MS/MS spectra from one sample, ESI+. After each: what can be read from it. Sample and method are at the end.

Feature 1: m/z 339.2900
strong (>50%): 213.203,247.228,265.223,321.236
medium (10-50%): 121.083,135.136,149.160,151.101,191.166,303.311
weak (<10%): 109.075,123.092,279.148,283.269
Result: Composition C21H39O3+; not identified further. A better scan would help confirm this. RT 846 s.

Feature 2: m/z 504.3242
strong (>50%): 375.171 [C21H28O4P+],431.234 [C25H36O4P+ (loss of C4H11N)]
medium (10-50%): 487.297 [C29H44O4P+ (loss of NH3)]
weak (<10%): 119.090,264.924,355.819,363.279,392.104,395.093
Result: Ion formula probably C29H47NO4P+. RT 853 s.
Chance of each structure for C29H43O4P [M+NH4]+: CC(C)(C)c1cc2c(c(C(C)(C)C)c1)OP(=O)(O)Oc1c(cc(C(C)(C)C)cc1C(C)(C)C)C2 0.37 | none of these 0.63

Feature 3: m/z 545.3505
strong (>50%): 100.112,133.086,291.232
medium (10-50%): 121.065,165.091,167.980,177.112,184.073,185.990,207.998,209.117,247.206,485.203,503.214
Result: Small ions: 133.086 C6H13O3+, 121.065 C8H9O+, 100.112 C6H14N+. Possible markers: 133.086 (polyethylene glycol unit). RT 855 s.

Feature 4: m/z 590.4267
strong (>50%): 133.086,291.232 [C19H31O2+]
medium (10-50%): 121.065 [C8H9O+],147.081 [C10H11O+],165.091 [C10H13O2+],177.112,209.117 [C12H17O3+],247.206 [C17H27O+]
weak (<10%): 131.070 [C6H11O3+],149.096 [C10H13O+],191.106 [C12H15O2+],273.221 [C19H29O+],335.258,447.259 [C22H39O9+]
Result: Tentatively CCCCCCCCCc1ccc(OCCOCCOCCOCCOCCOCCOCCOCCO)cc1 or a related isomer (C31H56O9, [M+NH4]+). RT 858 s.
Chance of each structure for C31H56O9 [M+NH4]+: CCCCCCCCCc1ccc(OCCOCCOCCOCCOCCOCCOCCOCCO)cc1 0.32 | CCCCCCC(C)(C)c1ccc(OCCOCCOCCOCCOCCOCCOCCOCCO)cc1 0.06 | CCC(C)CCC(CC)c1ccc(OCCOCCOCCOCCOCCOCCOCCOCCO)cc1 0.04 | CCCCC(CCCC)c1ccc(OCCOCCOCCOCCOCCOCCOCCOCCO)cc1 0.04 | CCCCCC(C)(CC)c1ccc(OCCOCCOCCOCCOCCOCCOCCOCCO)cc1 0.03 | none of these 0.51

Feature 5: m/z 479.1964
strong (>50%): 117.010,127.015 [C2H8O4P+]
medium (10-50%): 147.021 [C5H8O3P+],165.031 [C5H10O4P+],179.047 [C6H12O4P+],195.042 [C6H12O5P+],209.057 [C7H14O5P+],211.052 [C10H12O3P+],243.018 [C6H13O6P2+],273.029 [C7H15O7P2+],338.277,353.187 [C19H30O4P+]
weak (<10%): 159.021 [C6H8O3P+],227.068
Result: Likely formula C21H36O8P2 ([M+H]+, ion C21H37O8P2+). RT 862 s.
Chance of each structure for C21H36O8P2 [M+H]+: COP(=O)(OC)OCC1(CO)COP(Oc2ccc(C(C)(C)C)cc2C(C)(C)C)OC1 (in silico) 0.13 | none of these 0.87

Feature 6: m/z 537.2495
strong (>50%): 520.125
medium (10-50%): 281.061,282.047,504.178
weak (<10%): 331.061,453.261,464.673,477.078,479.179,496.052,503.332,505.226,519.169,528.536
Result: Reads as siloxane background ion. A better scan would help confirm this. RT 869 s.

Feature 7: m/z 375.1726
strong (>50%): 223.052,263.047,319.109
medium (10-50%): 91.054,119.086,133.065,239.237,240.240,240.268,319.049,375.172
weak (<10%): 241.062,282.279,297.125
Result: Precursor loses C4H8 to 319.109. Small ions: 119.086 C9H11+, 91.054 C7H7+. Tentative formulas, best first: C21H28O4P+ (65% of fragment height). RT 869 s.

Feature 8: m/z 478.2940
strong (>50%): 337.250 [C17H38O4P+]
medium (10-50%): 272.989,460.271
weak (<10%): 433.261,461.306
Result: Ion formula probably C23H45NO7P+. A better scan would help confirm this. RT 878 s.

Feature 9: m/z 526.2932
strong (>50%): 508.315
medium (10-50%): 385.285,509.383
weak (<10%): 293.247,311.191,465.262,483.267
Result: Ion formula probably C27H45NO7P+. Some main peaks are unassigned, so the spectrum may be mixed. RT 881 s.

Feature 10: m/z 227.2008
strong (>50%): 227.200 [C14H27O2+ precursor]
medium (10-50%): 95.086 [C7H11+],109.101 [C8H13+],191.179 [C14H23+ (loss of 2 H2O)]
weak (<10%): 97.101 [C7H13+],100.112,107.085 [C8H11+],111.020,111.116 [C8H15+],121.101 [C9H13+],135.117,171.080,209.151,209.189 [C14H25O+ (loss of H2O)]
Result: Likely formula C14H26O2 ([M+H]+, ion C14H27O2+). RT 881 s.
Chance of each structure: delta-Tetradecalactone, CCCCCCCCCC1CCCC(=O)O1 as [M+H]+ 0.32 | hydroxytetradecanoate, CCCCCCCCCCCC(O)CC(=O)O as [M+H-H2O]+ 0.05 | none of these 0.63

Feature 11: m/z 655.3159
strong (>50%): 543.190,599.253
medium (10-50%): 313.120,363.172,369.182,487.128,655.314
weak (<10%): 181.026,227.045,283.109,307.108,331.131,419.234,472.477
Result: Precursor loses C4H8 to 599.253. Tentative formulas, best first: C40H44N2NaO5+ (93% of fragment height). RT 902 s.

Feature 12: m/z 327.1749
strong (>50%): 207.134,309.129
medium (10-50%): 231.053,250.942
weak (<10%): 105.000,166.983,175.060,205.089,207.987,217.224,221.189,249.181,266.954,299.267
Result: Ion formula probably C24H23O+. A better scan would help confirm this. Some main peaks are unassigned, so the spectrum may be mixed. RT 912 s.

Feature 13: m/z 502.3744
strong (>50%): 133.086,291.232,359.206 [C18H31O7+],361.274
medium (10-50%): 121.065 [C8H9O+],147.080 [C10H11O+],165.091 [C10H13O2+],177.112,203.179 [C15H23+],209.117 [C12H17O3+],247.206 [C17H27O+],315.179 [C16H27O6+],330.280,485.347 [C27H49O7+ (loss of NH3)]
Result: Composition C27H52NO7+; not identified further. RT 919 s.

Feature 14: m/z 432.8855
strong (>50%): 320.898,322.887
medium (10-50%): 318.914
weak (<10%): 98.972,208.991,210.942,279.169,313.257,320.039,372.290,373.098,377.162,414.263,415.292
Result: Reads as inorganic or metal-containing ion. A better scan would help confirm this. RT 945 s.

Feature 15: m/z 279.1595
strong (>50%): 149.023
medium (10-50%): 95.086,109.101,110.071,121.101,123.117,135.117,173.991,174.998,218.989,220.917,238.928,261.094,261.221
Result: Likely formula C16H22O4 ([M+H]+, ion C16H23O4+). RT 948 s.

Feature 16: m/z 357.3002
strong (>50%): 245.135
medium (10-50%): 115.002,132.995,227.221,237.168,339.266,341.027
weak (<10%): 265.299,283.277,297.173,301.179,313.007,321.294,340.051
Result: Composition C21H41O4+; not identified further. A better scan would help confirm this. Some main peaks are unassigned, so the spectrum may be mixed. RT 952 s.

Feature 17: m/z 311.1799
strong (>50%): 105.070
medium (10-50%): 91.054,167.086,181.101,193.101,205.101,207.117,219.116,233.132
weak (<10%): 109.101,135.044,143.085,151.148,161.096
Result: Precursor loses C6H6 to 233.132. Tentative formulas, best first: C24H23+ (88% of fragment height); C16H27N2O2S+ (98% of fragment height). Under C24H23+: peaks explained: 233.132 C18H17+, 219.116 C17H15+, 207.117 C16H15+, 205.101 C16H13+, 193.101 C15H13+, 181.101 C14H13+, 167.086 C13H11+, 143.085 C11H11+, 109.101 C8H13+, 105.070 C8H9+, 91.054 C7H7+. RT 961 s.

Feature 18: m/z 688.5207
strong (>50%): 133.086 [C6H13O3+]
medium (10-50%): 117.091 [C6H13O2+],177.112 [C8H17O4+]
weak (<10%): 97.101 [C7H13+],109.102,113.134,131.070 [C6H11O3+],135.101,142.887,164.921,193.048,299.239,350.891,495.911
Result: Tentatively CCCCCCCCCCCCOCCOCCOCCOCCOCCOCCOCCOCCOCCOCCOCCO or a related isomer (C34H70O12, [M+NH4]+). Likely class: Organooxygen compounds. RT 965 s.
Chance of each structure for C34H70O12 [M+NH4]+: CCCCCCCCCCCCOCCOCCOCCOCCOCCOCCOCCOCCOCCOCCOCCO 0.68 | none of these 0.32

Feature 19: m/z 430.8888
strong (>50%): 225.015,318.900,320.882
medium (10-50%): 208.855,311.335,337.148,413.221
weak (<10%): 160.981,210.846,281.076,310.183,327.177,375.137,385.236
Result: Reads as inorganic or metal-containing ion. A better scan would help confirm this. RT 975 s.

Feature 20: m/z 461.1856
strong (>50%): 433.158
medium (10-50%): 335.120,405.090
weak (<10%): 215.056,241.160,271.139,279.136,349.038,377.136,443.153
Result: Ion formula probably C21H35O7P2+. Another ion of the same compound would help confirm this. RT 994 s.

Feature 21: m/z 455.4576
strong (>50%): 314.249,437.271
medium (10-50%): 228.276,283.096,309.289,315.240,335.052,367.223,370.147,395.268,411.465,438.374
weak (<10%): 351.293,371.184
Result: Ion formula probably C28H59N2O2+. A better scan would help confirm this. Some main peaks are unassigned, so the spectrum may be mixed. RT 1014 s.

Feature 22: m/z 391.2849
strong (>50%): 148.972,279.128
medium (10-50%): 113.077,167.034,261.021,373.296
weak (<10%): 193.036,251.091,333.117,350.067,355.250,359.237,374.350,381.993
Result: Ion formula probably C24H39O4+. Some main peaks are unassigned, so the spectrum may be mixed. RT 1018 s.

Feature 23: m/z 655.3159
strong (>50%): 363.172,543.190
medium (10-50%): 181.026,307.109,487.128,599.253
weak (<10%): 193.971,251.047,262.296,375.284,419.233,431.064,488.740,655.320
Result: Precursor loses C4H8 to 599.253. Tentative formulas, best first: C40H44N2NaO5+ (90% of fragment height). Top candidate: [M+Na]+ of C40H44N2O5. Under C40H44N2NaO5+: fragment formulas: 599.253 C36H36N2NaO5+, 543.190 C32H28N2NaO5+, 487.128 C28H20N2NaO5+, 181.026 C10H6NaO2+. RT 1022 s.

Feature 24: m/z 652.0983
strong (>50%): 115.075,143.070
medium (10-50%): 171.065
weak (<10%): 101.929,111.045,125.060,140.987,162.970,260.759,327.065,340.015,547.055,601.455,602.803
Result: Small ions: 143.070 C7H11O3+, 115.075 C6H11O2+. RT 1025 s.

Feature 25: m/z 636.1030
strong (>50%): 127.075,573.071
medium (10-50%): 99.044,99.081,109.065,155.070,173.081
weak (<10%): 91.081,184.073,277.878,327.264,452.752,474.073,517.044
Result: Small ions: 155.070 C8H11O3+, 109.065 C7H9O+, 99.081 C6H11O+, 99.044 C5H7O2+. Tentative formulas, best first: C16H31NO23P+ (79% of fragment height); C21H27NNaO20+ (79% of fragment height). RT 1033 s.

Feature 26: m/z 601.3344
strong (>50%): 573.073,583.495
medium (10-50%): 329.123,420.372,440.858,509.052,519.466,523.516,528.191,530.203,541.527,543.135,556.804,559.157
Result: Composition C27H54O12P+; not identified further. Another ion of the same compound would help confirm this. RT 1050 s.

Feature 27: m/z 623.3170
strong (>50%): 443.295 [C24H44O5P+]
medium (10-50%): 283.017,605.361
weak (<10%): 264.960,357.139,381.417,461.363,567.380
Result: Tentatively the lipid LPI 18:0 (C27H53O12P, [M+Na]+). A better scan would help confirm this. RT 1051 s.

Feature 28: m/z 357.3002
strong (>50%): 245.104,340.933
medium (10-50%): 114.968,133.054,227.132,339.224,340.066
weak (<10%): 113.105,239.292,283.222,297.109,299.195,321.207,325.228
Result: Composition C21H41O4+; not identified further. A better scan would help confirm this. Some main peaks are unassigned, so the spectrum may be mixed. RT 1062 s.

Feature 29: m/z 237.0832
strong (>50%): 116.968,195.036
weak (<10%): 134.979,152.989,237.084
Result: Probably not a sample metabolite as such: calcium adduct ion, CaC8H21O3S+. RT 1075 s.

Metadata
Sample origin: Homo sapiens
Instrument: LTQ Orbitrap Velos
Study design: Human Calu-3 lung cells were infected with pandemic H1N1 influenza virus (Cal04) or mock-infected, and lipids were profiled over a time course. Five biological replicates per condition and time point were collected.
Run details: material: cultured lung cells, lipid extract; extract: MPLEx chloroform/methanol, organic phase (lipids); treatment: mock infection; time: 12 h; method: lipidomics LC-MS/MS, positive mode, C18 column, LTQ Orbitrap Velos; strain: Calu-3
Dataset: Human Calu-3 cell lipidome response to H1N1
